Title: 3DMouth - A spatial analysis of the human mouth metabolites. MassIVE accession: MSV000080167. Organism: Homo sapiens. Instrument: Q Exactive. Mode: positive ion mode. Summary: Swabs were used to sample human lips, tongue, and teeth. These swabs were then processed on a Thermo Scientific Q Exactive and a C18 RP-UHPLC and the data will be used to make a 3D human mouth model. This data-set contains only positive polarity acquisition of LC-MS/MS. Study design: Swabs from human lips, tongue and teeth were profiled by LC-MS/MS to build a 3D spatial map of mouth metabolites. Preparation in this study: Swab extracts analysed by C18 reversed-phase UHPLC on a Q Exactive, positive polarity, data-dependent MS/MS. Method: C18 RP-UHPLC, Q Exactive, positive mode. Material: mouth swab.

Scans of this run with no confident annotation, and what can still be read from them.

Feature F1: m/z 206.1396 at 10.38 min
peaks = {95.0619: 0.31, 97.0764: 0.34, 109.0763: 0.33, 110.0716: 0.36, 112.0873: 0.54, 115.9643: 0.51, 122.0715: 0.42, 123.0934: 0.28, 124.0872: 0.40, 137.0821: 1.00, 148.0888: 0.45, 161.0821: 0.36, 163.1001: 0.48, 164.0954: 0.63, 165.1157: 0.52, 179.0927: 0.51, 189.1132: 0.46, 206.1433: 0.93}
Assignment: Neutral losses: NH3 to 189.1132, C2H7N to 161.0821. Fragments with one fitting formula: 124.0872 C6H10N3+, 122.0715 C6H8N3+, 112.0873 C5H10N3+, 110.0716 C5H8N3+, 109.0763 C6H9N2+, 97.0764 C5H9N2+. No formula scored well. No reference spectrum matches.

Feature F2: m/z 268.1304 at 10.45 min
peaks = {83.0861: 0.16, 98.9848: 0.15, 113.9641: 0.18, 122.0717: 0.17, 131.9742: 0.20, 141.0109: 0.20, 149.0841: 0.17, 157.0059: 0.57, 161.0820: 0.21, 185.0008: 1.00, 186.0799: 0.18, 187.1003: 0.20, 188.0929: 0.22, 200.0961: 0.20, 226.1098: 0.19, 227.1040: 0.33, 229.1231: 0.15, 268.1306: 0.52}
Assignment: Probably not a sample metabolite as such: calcium adduct ion, CaC9H23N3O2Na+.

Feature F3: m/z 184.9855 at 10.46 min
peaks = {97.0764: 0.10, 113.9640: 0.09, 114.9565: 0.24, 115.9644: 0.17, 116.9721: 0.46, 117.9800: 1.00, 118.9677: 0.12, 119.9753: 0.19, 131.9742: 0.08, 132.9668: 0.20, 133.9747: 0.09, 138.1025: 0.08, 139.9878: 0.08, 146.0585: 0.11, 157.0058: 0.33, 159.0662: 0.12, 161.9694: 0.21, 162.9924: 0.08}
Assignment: Reads as inorganic or metal-containing ion.

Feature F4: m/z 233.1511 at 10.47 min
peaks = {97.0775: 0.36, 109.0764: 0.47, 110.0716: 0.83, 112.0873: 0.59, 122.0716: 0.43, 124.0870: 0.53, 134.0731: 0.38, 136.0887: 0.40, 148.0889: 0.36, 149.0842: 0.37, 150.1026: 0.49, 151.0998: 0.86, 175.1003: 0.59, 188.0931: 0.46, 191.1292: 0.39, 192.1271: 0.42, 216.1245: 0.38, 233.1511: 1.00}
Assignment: Best ion formula, uncertain: C11H17N6+. This ion alone may not settle the call.

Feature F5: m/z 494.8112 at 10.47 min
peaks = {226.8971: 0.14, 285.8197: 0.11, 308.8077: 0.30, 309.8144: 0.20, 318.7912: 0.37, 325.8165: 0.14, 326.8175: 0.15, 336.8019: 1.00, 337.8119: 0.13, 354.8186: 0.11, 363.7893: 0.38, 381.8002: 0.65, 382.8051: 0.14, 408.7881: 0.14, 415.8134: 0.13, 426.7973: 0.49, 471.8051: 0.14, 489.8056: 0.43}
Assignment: Reads as inorganic or metal-containing ion.

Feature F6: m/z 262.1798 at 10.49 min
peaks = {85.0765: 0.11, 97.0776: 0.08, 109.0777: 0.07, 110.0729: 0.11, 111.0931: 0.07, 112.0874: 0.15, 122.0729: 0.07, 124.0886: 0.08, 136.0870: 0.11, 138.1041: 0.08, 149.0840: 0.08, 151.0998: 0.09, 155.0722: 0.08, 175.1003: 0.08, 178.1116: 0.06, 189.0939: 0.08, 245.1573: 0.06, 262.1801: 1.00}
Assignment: Best ion formula, uncertain: C16H24NO2+. The call may need more than this one scan.

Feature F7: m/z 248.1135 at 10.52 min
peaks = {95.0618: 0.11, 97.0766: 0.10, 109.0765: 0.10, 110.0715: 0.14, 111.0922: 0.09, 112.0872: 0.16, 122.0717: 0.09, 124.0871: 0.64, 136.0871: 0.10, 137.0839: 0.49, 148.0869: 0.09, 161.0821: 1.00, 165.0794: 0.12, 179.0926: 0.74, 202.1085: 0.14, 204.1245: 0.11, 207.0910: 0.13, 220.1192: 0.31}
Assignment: Neutral losses: CO to 220.1192, CO2 to 204.1245, CH2O2 to 202.1085. Tentative formulas, best first: C11H14N5O2+ (85% of fragment height). The first would be C11H13N5O2 as [M+H]+. Under C11H14N5O2+: peaks explained: 220.1192 C10H14N5O+, 204.1245 C10H14N5+, 179.0926 C8H11N4O+, 161.0821 C8H9N4+, 148.0869 C8H10N3+, 136.0871 C7H10N3+, 124.0871 C6H10N3+, 122.0717 C6H8N3+, 112.0872 C5H10N3+, 111.0922 C6H11N2+, 110.0715 C5H8N3+, 109.0765 C6H9N2+, 97.0766 C5H9N2+. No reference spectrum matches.

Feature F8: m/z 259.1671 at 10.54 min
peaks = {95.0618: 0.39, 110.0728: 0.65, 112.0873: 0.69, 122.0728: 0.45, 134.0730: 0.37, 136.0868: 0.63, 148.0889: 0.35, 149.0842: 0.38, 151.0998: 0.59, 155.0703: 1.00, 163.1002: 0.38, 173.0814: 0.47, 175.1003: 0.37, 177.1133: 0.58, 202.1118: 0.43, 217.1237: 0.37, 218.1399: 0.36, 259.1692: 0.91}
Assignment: Fragments with one fitting formula: 136.0868 C7H10N3+, 112.0873 C5H10N3+. No formula scored well. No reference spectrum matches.

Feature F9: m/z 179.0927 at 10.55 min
peaks = {95.0608: (0.28, "C5H7N2+"), 96.0563: (0.08, "C4H6N3+"), 97.0764: (0.12, "C5H9N2+"), 110.0715: (0.22, "C5H8N3+"), 111.0919: (0.09, "C6H11N2+"), 112.0872: (0.15, "C5H10N3+"), 116.9721: 0.09, 120.0558: (0.07, "C6H6N3+"), 121.0761: (0.07, "C7H9N2+"), 122.0714: (0.11, "C6H8N3+"), 136.0869: (0.24, "C7H10N3+"), 137.0821: (1.00, "C6H9N4+"), 138.0859: 0.09, 138.1025: 0.22, 139.0977: 0.14, 161.0820: (0.08, "C8H9N4+"), 162.1024: 0.11, 179.0928: (0.18, "C8H11N4O+ (precursor)")}
Assignment: C8H11N4O+; most likely C8H10N4O as [M+H]+. No structure assigned.

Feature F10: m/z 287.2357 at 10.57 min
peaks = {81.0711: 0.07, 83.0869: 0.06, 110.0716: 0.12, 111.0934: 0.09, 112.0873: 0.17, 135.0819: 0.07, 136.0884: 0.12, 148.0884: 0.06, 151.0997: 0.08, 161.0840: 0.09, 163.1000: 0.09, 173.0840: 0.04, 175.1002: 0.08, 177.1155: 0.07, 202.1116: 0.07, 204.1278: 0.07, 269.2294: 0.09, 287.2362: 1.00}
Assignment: No formula scored well. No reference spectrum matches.

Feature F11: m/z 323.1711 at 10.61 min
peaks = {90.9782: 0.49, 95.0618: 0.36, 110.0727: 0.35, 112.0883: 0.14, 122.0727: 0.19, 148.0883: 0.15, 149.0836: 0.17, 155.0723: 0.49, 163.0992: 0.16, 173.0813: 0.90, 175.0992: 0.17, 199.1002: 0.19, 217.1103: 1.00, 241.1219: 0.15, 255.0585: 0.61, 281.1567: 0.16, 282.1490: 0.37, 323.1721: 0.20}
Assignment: Best ion formula, uncertain: C14H27O8+. This scan alone may not settle the call. Much of the strong signal is not assigned to this ion.

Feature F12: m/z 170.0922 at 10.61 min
peaks = {83.0609: (0.40, "C4H7N2+"), 83.0861: (0.10, "C6H11+"), 84.0449: (0.13, "C4H6NO+"), 85.0774: 0.14, 89.0714: (0.55, "C3H9N2O+"), 97.0775: 0.17, 98.0717: (0.43, "C4H8N3+"), 99.0931: 0.11, 110.0716: (0.14, "C5H8N3+"), 111.0919: (0.51, "C6H11N2+"), 113.1076: 0.20, 124.0871: (1.00, "C6H10N3+"), 125.0726: 0.15, 126.1027: (0.18, "C6H12N3+"), 142.0974: (0.11, "C6H12N3O+"), 152.1181: 0.12, 154.1337: 0.26, 170.0953: 0.12}
Assignment: C7H12N3O2+; most likely C7H11N3O2 as [M+H]+. No structure assigned.

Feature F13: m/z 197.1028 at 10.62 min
peaks = {83.0609: (0.21, "C4H7N2+"), 85.0775: 0.32, 87.0567: 0.14, 97.0776: 0.19, 109.0766: (0.18, "C6H9N2+"), 110.0729: 1.00, 111.0919: (0.23, "C6H11N2+"), 112.0873: (0.50, "C5H10N3+"), 113.0837: 0.13, 137.0839: 0.22, 138.1043: 0.26, 151.0978: (0.88, "C7H11N4+"), 153.1134: (0.18, "C7H13N4+"), 155.0951: 0.16, 158.0608: 0.27, 171.0668: 0.18, 179.0928: (0.30, "C8H11N4O+"), 179.1319: 0.17}
Assignment: C8H13N4O2+; most likely C8H12N4O2 as [M+H]+. No structure assigned.
Ranked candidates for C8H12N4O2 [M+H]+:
9% 2-acetamido-3-(1H-imidazol-5-yl)propanamide, CC(=O)NC(Cc1cnc[nH]1)C(N)=O
6% N-acetyl-2-amino-3-(1H-imidazol-5-yl)propanamide, CC(=O)NC(=O)C(N)Cc1cnc[nH]1
3% CC(=N)NC(Cc1cnc[nH]1)C(=O)O (in silico)
82% other

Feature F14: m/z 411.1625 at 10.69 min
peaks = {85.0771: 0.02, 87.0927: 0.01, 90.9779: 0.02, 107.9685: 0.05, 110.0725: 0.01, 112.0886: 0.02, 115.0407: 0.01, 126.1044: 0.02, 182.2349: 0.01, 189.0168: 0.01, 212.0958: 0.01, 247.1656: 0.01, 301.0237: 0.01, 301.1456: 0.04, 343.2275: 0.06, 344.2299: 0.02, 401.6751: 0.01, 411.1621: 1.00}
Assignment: Best ion formula, uncertain: C18H28NaO9+. This ion alone may not settle the call.

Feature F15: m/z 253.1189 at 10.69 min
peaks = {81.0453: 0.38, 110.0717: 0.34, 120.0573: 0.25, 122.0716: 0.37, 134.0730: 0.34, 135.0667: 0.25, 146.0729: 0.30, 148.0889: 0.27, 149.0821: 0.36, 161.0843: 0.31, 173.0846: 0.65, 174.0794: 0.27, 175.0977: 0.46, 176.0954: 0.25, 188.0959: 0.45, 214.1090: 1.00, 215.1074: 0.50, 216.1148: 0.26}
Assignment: Fragments with one fitting formula: 122.0716 C6H8N3+, 110.0717 C5H8N3+, 81.0453 C4H5N2+. No formula scored well. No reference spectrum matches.

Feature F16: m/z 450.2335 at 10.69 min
peaks = {85.0774: 0.09, 90.9779: 0.04, 111.0457: 0.13, 112.0879: 0.04, 155.0701: (1.00, "C8H11O3+"), 156.0757: 0.08, 173.0833: (0.24, "C11H11NO+•"), 217.1068: (0.19, "C10H17O5+"), 261.1367: 0.03, 315.1958: 0.08, 334.8133: 0.10, 379.8098: 0.04, 389.1877: 0.09, 390.1888: 0.03, 424.8089: 0.03, 433.2067: (0.85, "C20H33O10+"), 434.2100: 0.20, 435.2153: 0.03}
Assignment: Tentatively Lactone G (AA-DEG), O=C1CCCCC(=O)OCCOCCO1 (C10H16O5, [2M+NH4]+). This ion alone may not settle the call.

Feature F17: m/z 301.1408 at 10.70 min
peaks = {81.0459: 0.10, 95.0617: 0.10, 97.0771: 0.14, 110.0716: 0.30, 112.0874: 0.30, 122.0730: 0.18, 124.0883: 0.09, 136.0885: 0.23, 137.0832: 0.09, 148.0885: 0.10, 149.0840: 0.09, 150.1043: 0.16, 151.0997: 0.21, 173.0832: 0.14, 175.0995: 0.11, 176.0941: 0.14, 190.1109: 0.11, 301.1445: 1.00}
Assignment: Fragments with one fitting formula: 112.0874 C5H10N3+, 110.0716 C5H8N3+, 97.0771 C5H9N2+. No formula scored well. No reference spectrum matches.

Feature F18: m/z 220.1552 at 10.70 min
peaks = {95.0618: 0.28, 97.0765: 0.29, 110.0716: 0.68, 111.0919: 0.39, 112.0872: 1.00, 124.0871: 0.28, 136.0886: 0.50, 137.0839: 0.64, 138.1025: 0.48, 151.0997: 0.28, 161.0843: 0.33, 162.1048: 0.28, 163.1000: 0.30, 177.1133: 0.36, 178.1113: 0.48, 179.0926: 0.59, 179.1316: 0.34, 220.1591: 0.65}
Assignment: Fragments with one fitting formula: 138.1025 C7H12N3+, 124.0871 C6H10N3+, 112.0872 C5H10N3+, 111.0919 C6H11N2+, 110.0716 C5H8N3+, 97.0765 C5H9N2+. No formula scored well. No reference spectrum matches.

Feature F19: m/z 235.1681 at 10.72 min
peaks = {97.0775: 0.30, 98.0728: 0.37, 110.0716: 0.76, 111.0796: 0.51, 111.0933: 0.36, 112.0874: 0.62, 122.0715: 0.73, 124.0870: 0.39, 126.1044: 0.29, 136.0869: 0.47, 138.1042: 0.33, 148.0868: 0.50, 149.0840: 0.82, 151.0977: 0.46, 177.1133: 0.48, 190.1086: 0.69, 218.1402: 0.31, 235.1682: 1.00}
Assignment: Fragments with one fitting formula: 148.0868 C8H10N3+, 136.0869 C7H10N3+, 124.0870 C6H10N3+, 122.0715 C6H8N3+, 112.0874 C5H10N3+, 110.0716 C5H8N3+. No formula scored well. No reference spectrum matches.

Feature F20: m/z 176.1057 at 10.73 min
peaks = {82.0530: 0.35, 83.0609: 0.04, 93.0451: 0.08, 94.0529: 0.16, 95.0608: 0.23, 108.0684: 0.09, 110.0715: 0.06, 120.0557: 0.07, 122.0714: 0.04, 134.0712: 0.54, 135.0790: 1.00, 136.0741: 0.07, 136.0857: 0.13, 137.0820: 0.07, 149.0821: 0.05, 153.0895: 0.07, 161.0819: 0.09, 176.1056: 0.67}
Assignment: Fragments with one fitting formula: 134.0712 C7H8N3+, 120.0557 C6H6N3+, 110.0715 C5H8N3+. No formula scored well. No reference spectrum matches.

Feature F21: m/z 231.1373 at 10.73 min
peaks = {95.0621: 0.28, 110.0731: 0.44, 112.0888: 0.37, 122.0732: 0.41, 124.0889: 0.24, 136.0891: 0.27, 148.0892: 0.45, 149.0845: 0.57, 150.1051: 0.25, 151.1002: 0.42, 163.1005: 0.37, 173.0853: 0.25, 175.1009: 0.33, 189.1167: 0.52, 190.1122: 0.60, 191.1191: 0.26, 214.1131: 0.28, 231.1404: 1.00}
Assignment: No formula scored well. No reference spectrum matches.

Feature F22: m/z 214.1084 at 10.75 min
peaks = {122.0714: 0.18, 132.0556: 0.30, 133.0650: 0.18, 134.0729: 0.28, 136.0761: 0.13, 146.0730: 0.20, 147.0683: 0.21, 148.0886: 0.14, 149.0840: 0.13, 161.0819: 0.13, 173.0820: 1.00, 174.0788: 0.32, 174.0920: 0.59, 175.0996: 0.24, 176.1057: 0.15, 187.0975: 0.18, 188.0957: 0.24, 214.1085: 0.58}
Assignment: The ion is C11H12N5+. This scan alone may not settle the call.

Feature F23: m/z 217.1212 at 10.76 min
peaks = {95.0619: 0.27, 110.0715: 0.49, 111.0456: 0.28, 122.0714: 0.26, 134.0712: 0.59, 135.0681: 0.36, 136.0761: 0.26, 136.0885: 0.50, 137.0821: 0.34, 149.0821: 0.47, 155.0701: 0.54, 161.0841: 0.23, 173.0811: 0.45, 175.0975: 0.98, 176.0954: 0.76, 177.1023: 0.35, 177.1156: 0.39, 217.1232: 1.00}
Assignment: Fragments with one fitting formula: 134.0712 C7H8N3+, 122.0714 C6H8N3+, 110.0715 C5H8N3+. No formula scored well. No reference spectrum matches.

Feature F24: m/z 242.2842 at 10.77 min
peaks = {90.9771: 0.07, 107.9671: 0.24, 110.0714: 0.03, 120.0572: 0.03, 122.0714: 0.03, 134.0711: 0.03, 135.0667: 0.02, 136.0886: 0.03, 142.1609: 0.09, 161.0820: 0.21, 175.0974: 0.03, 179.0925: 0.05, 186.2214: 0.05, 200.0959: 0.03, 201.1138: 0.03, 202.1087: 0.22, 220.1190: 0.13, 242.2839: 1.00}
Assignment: Best ion formula, uncertain: C16H36N+.

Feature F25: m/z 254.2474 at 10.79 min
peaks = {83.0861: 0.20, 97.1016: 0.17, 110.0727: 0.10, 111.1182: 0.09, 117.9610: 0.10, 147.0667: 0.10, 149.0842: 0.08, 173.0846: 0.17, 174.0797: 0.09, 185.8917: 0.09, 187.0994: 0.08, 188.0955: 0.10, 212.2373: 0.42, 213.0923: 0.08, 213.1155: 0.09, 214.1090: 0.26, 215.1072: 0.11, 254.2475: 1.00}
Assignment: Best ion formula, uncertain: C16H32NO+.
